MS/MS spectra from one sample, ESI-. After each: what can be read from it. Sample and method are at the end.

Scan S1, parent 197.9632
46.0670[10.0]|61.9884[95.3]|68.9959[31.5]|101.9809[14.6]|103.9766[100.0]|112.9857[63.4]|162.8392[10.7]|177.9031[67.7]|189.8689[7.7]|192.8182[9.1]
Reads as salt cluster ion (C2NO5F3Na-). (p = 0.97). Retention 9 s. Energy setting: 40.

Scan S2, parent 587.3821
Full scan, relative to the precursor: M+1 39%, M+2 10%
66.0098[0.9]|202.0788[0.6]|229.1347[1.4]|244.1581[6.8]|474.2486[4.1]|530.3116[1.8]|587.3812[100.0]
C33H55N4OS2-; most likely C33H56N4OS2 as [M-H]-. No structure assigned. (p = 0.86). Retention 9 s. Energy setting: 40.
Candidates for C33H56N4OS2 [M-H]-, with the chance of each: CCCCCCCCSc1nc(Nc2cc(C(C)(C)C)c(O)c(C(C)(C)C)c2)nc(SCCCCCCCC)n1 (48%); CCCCCCCCSc1nc(Nc2cc(C(C)(C)C)c(O)cc2C(C)(C)C)nc(SCCCCCCCC)n1 (7%); CC(C)(C)CC(C)(C)Sc1nc(Nc2cc(C(C)(C)C)c(O)c(C(C)(C)C)c2)nc(SC(C)(C)CC(C)(C)C)n1 (7%); not listed (38%)
Assigned peaks: 229.1347 C14H17N2O-; 244.1581 C15H20N2O-•; 474.2486 C25H38N4OS2-•; 530.3116 C29H46N4OS2-•; 587.3812 C33H55N4OS2- (precursor)

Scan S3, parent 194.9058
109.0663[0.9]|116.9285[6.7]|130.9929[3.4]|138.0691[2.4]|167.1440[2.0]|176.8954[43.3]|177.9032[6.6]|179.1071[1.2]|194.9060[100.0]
Reads as inorganic or metal-containing ion. (p = 0.80). Retention 10 s. Energy setting: 40.

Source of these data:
Source given for the study: Gastrolobium bilobum
Instrument: Thermo Orbitrap Exploris 240
Treatment: untreated control
Run details: tissue factor: Bacteria Extract; material: Plant; chromatography: HILIC; Acquity BEH (50 mm length × 2.1 mm i.d. 1.7 µm particle size)
Study: Untargeted analysis of Gastrolobium bilobum
